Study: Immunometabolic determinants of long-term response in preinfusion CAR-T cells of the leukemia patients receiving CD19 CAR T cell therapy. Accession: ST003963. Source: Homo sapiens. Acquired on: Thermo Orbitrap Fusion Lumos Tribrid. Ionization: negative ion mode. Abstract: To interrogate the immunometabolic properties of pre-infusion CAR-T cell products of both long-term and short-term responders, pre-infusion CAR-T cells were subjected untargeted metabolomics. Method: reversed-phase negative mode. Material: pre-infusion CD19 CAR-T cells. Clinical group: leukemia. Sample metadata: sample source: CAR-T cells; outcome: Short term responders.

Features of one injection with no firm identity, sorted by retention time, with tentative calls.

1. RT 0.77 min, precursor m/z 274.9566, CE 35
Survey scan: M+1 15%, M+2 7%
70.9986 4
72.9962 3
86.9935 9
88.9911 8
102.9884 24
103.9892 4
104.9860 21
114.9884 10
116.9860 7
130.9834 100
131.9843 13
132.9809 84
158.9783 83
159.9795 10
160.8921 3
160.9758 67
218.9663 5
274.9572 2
Reads as inorganic or metal-containing ion.

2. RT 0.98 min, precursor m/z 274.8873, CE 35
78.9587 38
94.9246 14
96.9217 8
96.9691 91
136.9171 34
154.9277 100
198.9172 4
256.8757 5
Reads as inorganic or metal-containing ion.

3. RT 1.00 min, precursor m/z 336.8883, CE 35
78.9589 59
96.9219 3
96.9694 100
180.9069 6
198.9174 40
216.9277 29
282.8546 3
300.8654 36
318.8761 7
Reads as inorganic or metal-containing ion.

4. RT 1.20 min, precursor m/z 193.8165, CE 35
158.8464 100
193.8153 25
Reads as inorganic or metal-containing ion.

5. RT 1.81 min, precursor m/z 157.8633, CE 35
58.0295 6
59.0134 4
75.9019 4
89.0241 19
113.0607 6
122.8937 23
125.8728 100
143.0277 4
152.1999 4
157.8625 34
No annotation.

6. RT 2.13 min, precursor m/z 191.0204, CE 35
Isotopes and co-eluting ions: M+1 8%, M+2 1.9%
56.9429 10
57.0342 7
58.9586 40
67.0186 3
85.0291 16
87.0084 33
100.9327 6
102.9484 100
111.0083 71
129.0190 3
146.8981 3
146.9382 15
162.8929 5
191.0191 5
Best structure, with high confidence: Citric acid, O=C(O)CC(O)(CC(=O)O)C(=O)O (C6H8O7, [M-H]-). Much of the strong signal is not assigned to this ion.

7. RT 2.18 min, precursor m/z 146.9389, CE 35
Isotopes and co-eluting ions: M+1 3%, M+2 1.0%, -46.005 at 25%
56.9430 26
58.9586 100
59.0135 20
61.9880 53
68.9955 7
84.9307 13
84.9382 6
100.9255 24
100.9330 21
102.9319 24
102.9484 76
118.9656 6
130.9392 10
Reads as inorganic or metal-containing ion.

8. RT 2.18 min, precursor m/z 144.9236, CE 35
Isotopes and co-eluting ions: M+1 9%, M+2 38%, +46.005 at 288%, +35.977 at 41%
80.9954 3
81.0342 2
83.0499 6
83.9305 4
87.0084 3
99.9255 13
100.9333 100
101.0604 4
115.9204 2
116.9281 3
Reads as inorganic or metal-containing ion.
